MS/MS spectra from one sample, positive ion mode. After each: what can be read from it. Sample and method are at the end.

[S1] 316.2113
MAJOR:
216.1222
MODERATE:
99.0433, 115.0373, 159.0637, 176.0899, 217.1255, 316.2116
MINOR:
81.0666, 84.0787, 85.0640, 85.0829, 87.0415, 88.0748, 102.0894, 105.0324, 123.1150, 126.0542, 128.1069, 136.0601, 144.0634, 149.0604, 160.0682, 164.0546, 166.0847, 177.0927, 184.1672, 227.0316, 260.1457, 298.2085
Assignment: [M+H]+ of C16H29NO5; a weak lead is COC(=O)CCC(=O)OCCN1C(C)(C)CC(O)CC1(C)C or something close to it. Estimated probability 0.52. RT 0.2 min.
Fragment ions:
- 316.2116: C16H30NO5+ (precursor)
- 216.1222: C10H18NO4+
- 159.0637: C7H11O4+
- 136.0601: C4H10NO4+
- 99.0433: C5H7O2+
Ranked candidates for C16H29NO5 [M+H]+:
- COC(=O)CCC(=O)OCCN1C(C)(C)CC(O)CC1(C)C, p=38%
- C=C(CC(=O)OC)OOCCN1C(C)(C)CC(O)CC1(C)C, p=6%
- COC(=O)CCC(=O)OCCN1C(C)(C)CCC(O)C1(C)C, p=3%
- none of these, p=53%

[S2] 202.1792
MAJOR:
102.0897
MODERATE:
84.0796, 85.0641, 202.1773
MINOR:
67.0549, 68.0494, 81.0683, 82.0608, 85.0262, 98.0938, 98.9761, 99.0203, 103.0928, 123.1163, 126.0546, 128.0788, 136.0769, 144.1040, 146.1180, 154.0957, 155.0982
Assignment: The ion is C11H24NO2+. This scan alone may not settle the call. Some main peaks are unassigned, so the spectrum may be mixed. RT 0.2 min.

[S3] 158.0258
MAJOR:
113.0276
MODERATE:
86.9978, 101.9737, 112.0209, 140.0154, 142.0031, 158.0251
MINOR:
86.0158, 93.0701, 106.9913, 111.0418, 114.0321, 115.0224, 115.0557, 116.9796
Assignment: Best ion formula, uncertain: C6H8NO2S+. This scan alone may not settle the call. Some main peaks are unassigned, so the spectrum may be mixed. RT 0.6 min.

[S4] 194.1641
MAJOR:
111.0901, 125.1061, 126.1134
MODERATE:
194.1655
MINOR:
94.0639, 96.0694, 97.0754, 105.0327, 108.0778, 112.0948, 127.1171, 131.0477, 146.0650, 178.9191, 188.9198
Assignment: Best ion formula, uncertain: C11H20N3+. This spectrum alone may not be enough to confirm it. Some main peaks are unassigned, so the spectrum may be mixed. RT 1.4 min.

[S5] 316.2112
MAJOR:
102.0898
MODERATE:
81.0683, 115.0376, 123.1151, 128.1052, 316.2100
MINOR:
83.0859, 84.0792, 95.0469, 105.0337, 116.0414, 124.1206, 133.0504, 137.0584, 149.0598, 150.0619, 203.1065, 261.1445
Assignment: Best ion formula, uncertain: C16H30NO5+. This scan alone may not settle the call. RT 2.2 min.

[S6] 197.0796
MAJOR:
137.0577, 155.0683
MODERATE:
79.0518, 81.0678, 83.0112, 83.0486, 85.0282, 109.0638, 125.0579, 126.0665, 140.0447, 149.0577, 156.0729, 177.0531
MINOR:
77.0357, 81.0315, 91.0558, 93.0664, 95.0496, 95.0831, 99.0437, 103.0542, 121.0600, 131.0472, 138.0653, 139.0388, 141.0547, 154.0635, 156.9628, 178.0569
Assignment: Best ion formula, uncertain: C10H13O4+. This scan alone may not settle the call. Some main peaks are unassigned, so the spectrum may be mixed. RT 2.3 min.

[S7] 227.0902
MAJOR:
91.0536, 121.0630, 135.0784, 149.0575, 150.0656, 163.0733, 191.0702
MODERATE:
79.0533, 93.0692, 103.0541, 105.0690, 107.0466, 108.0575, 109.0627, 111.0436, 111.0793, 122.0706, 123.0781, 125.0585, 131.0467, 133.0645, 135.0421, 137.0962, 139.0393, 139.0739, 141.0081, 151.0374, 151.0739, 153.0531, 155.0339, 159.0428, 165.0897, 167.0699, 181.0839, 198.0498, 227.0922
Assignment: The ion is C11H15O5+. This scan alone may not settle the call. RT 2.7 min.

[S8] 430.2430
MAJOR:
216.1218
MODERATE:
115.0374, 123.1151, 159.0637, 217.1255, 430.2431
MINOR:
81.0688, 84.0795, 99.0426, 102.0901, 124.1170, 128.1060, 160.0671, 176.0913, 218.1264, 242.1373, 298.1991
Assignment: Likely COC(=O)CCC(=O)OCCN1C(C)(C)CC(OC(=O)CCC(=O)OC)CC1(C)C (C21H35NO8, [M+H]+). Class: Carboxylic acids and derivatives. Estimated probability 0.78. RT 2.9 min.
Fragment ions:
- 430.2431: C21H36NO8+ (precursor)
- 242.1373: C12H20NO4+
- 216.1218: C10H18NO4+
- 159.0637: C7H11O4+ (*CCOC(=O)CCC(=O)OC)
- 102.0901: C5H12NO+
- 99.0426: C5H7O2+
Ranked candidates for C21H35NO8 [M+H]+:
- COC(=O)CCC(=O)OCCN1C(C)(C)CC(OC(=O)CCC(=O)OC)CC1(C)C, p=78%
- none of these, p=22%

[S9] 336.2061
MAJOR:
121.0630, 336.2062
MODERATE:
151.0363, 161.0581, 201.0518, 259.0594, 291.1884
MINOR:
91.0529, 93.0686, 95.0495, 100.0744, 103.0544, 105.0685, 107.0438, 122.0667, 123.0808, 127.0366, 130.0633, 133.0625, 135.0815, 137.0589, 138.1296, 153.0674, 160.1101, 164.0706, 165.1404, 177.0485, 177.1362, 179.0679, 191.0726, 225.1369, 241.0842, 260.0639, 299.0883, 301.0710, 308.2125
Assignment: C21H26N3O+; most likely C21H25N3O as [M+H]+. No structure assigned. This scan alone may not settle the call. Estimated probability 0.75. RT 2.9 min.
Fragment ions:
- 336.2062: C21H26N3O+ (precursor)
- 308.2125: C20H26N3+ (loss of CO)
- 225.1369: C15H17N2+
- 191.0726: C14H9N+•
- 161.0581: C8H7N3O+•
- 123.0808: C8H11O+
- 121.0630: C6H7N3+•
- 105.0685: C8H9+
- 103.0544: C8H7+
- 100.0744: C5H10NO+
- 95.0495: C6H7O+
- 93.0686: C7H9+
- 91.0529: C7H7+

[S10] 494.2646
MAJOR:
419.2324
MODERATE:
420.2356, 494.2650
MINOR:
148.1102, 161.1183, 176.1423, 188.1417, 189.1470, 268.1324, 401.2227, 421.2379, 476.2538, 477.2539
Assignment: [M+H]+ of C28H35N3O5; best candidate, uncertain: Paraherquamide, CN1C(=O)C23CC4C1(CN2CCC3(C)O)CC1(C(O)=Nc2c1ccc1c2OC=CC(C)(C)O1)C4(C)C. Class: Azaspirodecane derivatives. Estimated probability 0.59. RT 3.2 min.
Fragment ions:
- 494.2650: C28H36N3O5+ (precursor)
- 476.2538: C28H34N3O4+ (loss of H2O)
- 419.2324: C26H31N2O3+ (loss of C2H5NO2)
- 176.1423: C12H18N+
Ranked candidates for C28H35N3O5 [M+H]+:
- Paraherquamide, CN1C(=O)C23CC4C1(CN2CCC3(C)O)CC1(C(O)=Nc2c1ccc1c2OC=CC(C)(C)O1)C4(C)C, p=59%
- CN1C(=O)C23CCCCN2C(O)C12CC1(C(=O)Nc4c1ccc1c4OC=CC(C)(C)O1)C(C)(C)C2C3, p=7%
- Mangrovamide B, CC1CC23CC4C(CC5(C(=O)Nc6c5ccc5c6C(=O)CC(C)(C)O5)C4(C)C)(C[N+]2([O-])C1)N(C)C3=O, p=5%
- Mangrovamide E, CC1CN2C(O)C34CC5(C(=O)Nc6c5ccc5c6C(=O)CC(C)(C)O5)C(C)(C)C3CC2(C1)C(=O)N4C, p=4%
- none of these, p=25%

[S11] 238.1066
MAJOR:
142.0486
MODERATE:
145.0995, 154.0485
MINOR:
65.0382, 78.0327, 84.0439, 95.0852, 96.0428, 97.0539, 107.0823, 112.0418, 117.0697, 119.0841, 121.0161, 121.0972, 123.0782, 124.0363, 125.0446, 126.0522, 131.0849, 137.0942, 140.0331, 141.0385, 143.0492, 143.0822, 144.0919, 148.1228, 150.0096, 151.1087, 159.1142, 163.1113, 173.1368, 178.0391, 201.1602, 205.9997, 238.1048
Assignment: C12H16NO4+; most likely C12H15NO4 as [M+H]+. No structure assigned. Estimated probability 0.82. RT 3.4 min.
Fragment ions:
- 238.1048: C12H16NO4+ (precursor)
- 154.0485: C7H8NO3+ (loss of C5H8O)
- 142.0486: C6H8NO3+ (loss of C6H8O)
- 140.0331: C6H6NO3+ (loss of C6H10O)
- 131.0849: C10H11+
- 119.0841: C9H11+
- 117.0697: C9H9+
- 95.0852: C7H11+
Ranked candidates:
- CC1=CC(=O)C2(OC2C(=O)CC(C)C)C(=O)N1 as [M+H]+, p=8%
- Isoflavipucine, Cc1cc2c(c(O)n1)OC(C(=O)CC(C)C)O2 as [M+H]+, p=8%
- Cc1cc2c(c(=O)[nH]1)OC(C(O)CC(C)(C)O)O2 as [M+H-H2O]+ (in silico), p=4%
- none of these, p=80%

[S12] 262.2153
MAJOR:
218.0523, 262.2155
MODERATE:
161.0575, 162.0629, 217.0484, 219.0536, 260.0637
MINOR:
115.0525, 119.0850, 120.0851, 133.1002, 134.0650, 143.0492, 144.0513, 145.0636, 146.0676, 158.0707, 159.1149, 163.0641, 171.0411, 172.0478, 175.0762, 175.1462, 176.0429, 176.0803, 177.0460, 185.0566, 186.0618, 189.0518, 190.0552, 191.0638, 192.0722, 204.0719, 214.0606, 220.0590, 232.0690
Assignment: Best ion formula, uncertain: C17H28NO+. This scan alone may not settle the call. Some main peaks are unassigned, so the spectrum may be mixed. RT 3.4 min.

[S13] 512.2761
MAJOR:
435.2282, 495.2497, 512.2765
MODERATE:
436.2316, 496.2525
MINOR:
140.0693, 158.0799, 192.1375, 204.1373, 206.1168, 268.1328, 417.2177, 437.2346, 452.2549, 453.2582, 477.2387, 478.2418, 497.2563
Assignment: Mass differences fit NH3 to 495.2497. Candidate ion formulas, none certain: C28H38N3O6+ (96% of fragment height). Assuming C28H38N3O6+: fragments: 495.2497 C28H35N2O6+, 477.2387 C28H33N2O5+, 452.2549 C26H34N3O4+, 435.2282 C26H31N2O4+, 206.1168 C12H16NO2+. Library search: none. RT 3.4 min.

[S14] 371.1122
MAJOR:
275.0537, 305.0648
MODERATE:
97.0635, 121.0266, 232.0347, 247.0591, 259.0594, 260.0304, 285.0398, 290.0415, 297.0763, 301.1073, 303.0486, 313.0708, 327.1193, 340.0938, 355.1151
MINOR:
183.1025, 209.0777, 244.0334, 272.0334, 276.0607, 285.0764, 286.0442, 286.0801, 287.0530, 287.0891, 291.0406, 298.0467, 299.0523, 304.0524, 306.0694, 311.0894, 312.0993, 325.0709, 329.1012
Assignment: Best ion formula, uncertain: C20H19O7+. Estimated probability 0.87. RT 3.6 min.
Fragment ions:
- 340.0938: C19H16O6+•
- 329.1012: C18H17O6+ (loss of C2H2O)
- 325.0709: C18H13O6+ (loss of C2H6O)
- 313.0708: C17H13O6+ (loss of C3H6O)
- 311.0894: C18H15O5+ (loss of C2H4O2)
- 305.0648: C15H13O7+ (loss of C5H6)
- 303.0486: C15H11O7+ (loss of C5H8)
- 301.1073: C17H17O5+ (loss of C3H2O2)
- 297.0763: C17H13O5+ (loss of C3H6O2)
- 290.0415: C14H10O7+•
- 287.0891: C16H15O5+ (loss of C4H4O2)
- 287.0530: C15H11O6+ (loss of C5H8O)
- 285.0398: C15H9O6+ (loss of C5H10O)
- 275.0537: C14H11O6+ (loss of C6H8O)
- 260.0304: C13H8O6+•
- 259.0594: C14H11O5+
- 247.0591: C13H11O5+
- 232.0347: C12H8O5+•
- 97.0635: C6H9O+

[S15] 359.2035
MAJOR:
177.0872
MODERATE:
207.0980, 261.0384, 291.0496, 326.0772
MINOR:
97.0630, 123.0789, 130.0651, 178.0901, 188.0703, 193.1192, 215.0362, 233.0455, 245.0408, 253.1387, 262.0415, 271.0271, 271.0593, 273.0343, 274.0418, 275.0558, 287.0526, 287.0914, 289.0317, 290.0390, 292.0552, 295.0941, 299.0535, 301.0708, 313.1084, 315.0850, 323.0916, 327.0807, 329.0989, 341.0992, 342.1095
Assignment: The ion is C14H27N6O5+. Class: Organonitrogen compounds. This scan alone may not settle the call. Estimated probability 0.94. RT 3.7 min.
Fragment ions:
- 207.0980: C7H15N2O5+
Ranked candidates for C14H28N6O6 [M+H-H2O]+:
- COCN(CO)c1nc(N(COC)COC)nc(N(COC)COC)n1, p=30%
- none of these, p=70%

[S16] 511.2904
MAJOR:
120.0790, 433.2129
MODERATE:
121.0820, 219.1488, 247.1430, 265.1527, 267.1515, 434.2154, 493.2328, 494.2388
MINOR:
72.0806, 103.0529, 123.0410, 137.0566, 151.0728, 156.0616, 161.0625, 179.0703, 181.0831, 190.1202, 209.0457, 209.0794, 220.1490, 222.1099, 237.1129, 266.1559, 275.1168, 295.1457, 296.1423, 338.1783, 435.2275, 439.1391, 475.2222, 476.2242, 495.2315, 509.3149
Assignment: Best ion formula, uncertain: C28H39N4O5+. This scan alone may not settle the call. Estimated probability 0.71. RT 3.7 min.
Fragment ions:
- 435.2275: C26H31N2O4+ (loss of C2H8N2O)
- 433.2129: C26H29N2O4+ (loss of C2H10N2O)
- 295.1457: C18H19N2O2+
- 275.1168: C18H15N2O+
- 265.1527: C14H21N2O3+
- 247.1430: C14H19N2O2+
- 219.1488: C13H19N2O+
- 209.0794: C11H13O4+
- 179.0703: C10H11O3+
- 72.0806: C4H10N+
Ranked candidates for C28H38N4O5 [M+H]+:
- Bilaid A, CC(C)C(NC(=O)C(N)Cc1ccccc1)C(=O)NC(C(=O)NC(Cc1ccccc1)C(=O)O)C(C)C, p=13%
- CC(C)C(N)C(=O)NC(Cc1ccccc1)C(=O)NC(Cc1ccccc1)C(=O)NC(C(=O)O)C(C)C (in silico), p=3%
- none of these, p=84%

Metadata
Organism: Penicillium janczewskii
MS platform: impact HD
Preparation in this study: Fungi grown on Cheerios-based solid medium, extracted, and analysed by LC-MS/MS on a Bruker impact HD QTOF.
Material: fungal culture extract
Medium: Cheerios-based medium
Dataset: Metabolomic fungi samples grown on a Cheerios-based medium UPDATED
